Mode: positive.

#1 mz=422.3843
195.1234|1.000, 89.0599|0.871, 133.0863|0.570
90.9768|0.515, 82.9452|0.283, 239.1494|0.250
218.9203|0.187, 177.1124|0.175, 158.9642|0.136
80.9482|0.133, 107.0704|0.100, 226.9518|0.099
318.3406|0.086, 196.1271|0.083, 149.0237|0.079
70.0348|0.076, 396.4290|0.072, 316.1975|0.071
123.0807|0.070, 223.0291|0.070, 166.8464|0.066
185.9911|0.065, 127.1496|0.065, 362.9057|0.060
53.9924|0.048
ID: Best ion formula, uncertain: C23H52NO5+. Retention 6.3 min.
Peak assignments: 107.0704 C4H11O3+; 123.0807 C8H11O+; 195.1234 C8H19O5+
Possible structures for C23H48O5 [M+NH4]+ (probability): 2-[2-[2-(2-pentadecoxyethoxy)ethoxy]ethoxy]ethanol, CCCCCCCCCCCCCCCOCCOCCOCCOCCO 24%; other 76%

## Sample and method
Acquired on: Q Exactive
Study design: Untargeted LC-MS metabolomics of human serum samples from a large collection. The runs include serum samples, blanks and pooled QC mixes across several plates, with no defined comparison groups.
Run type: blank
Project: U19 T1000 Serum Untargeted Metabolomics
